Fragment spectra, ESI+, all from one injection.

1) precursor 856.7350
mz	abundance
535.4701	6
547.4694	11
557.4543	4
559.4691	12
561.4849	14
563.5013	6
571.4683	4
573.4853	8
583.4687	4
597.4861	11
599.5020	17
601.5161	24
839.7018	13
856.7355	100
The ion is C54H98NO6+. Observed at 596 s.

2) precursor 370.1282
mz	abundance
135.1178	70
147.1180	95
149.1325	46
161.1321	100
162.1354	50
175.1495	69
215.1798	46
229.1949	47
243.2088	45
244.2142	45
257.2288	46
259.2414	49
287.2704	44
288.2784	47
Fragments with one fitting formula: 161.1321 C12H17+, 149.1325 C11H17+. Observed at 656 s.

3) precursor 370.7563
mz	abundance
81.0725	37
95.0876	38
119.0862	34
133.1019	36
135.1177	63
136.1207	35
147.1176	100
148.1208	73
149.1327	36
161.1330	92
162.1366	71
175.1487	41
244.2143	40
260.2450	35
Fragments with one fitting formula: 161.1330 C12H17+, 149.1327 C11H17+, 147.1176 C11H15+, 135.1177 C10H15+, 133.1019 C10H13+, 119.0862 C9H11+. Observed at 656 s.

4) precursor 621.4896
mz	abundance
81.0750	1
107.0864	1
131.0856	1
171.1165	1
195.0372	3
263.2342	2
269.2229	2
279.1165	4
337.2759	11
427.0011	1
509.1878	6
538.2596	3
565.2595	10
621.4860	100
Ion formula probably C41H65O4+. A better scan would help confirm this. Observed at 588 s.

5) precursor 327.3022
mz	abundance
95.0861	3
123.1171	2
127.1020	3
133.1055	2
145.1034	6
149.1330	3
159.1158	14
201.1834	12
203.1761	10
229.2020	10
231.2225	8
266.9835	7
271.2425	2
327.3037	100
Fragments with one fitting formula: 149.1330 C11H17+, 123.1171 C9H15+, 95.0861 C7H11+. Observed at 656 s.

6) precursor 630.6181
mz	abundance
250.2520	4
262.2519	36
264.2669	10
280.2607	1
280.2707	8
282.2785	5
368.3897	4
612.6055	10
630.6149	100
A weak lead: Cer 42:2;O2, C42H81NO3, [M+H-H2O]+. Observed at 620 s.
Assigned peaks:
250.2520 C17H32N+
262.2519 C18H32N+
282.2785 C18H36NO+
368.3897 C24H50NO+
612.6055 C42H78NO+ (H2O lost)
630.6149 precursor

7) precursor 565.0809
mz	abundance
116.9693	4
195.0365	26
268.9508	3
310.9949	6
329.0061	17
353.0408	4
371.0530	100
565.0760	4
Ranked ion formulas (unconfirmed): C16H27N2O16P2+, score 0.35. Observed at 648 s.

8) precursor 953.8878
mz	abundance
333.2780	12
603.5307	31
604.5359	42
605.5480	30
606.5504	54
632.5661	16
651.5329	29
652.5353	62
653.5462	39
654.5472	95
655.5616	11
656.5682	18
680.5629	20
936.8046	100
Ion formula probably C63H117O5+. Observed at 634 s.

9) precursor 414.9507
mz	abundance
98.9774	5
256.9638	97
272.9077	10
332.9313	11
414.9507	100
Reads as inorganic or metal-containing ion. Observed at 837 s.

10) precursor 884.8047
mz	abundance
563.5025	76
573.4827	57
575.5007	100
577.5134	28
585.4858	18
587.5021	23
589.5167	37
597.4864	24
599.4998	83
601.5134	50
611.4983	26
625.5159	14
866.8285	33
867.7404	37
Ion C57H106NO5+, likely [M+NH4]+ of C57H102O5; structure open. Observed at 611 s.

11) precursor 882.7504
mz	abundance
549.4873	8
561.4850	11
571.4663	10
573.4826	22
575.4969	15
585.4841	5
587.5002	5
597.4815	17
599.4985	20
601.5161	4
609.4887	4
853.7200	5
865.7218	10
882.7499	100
The ion is C56H100NO6+. A better scan would help confirm this. Observed at 599 s.

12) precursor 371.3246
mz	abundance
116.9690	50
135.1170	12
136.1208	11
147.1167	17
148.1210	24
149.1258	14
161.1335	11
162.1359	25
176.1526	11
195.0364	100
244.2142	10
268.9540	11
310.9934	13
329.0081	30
Fragments with one fitting formula: 161.1335 C12H17+, 147.1167 C11H15+, 135.1170 C10H15+. Observed at 658 s.

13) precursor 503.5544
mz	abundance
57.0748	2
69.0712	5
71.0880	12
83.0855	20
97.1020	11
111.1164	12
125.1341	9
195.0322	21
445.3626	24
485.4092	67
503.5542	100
Fragments with one fitting formula: 111.1164 C8H15+, 97.1020 C7H13+, 83.0855 C6H11+. Observed at 723 s.

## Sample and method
Organism: Homo sapiens
Study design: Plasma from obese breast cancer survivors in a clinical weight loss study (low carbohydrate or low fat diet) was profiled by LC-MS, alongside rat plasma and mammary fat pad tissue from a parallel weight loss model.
Material: plasma
Method: QTOF positive mode
Study: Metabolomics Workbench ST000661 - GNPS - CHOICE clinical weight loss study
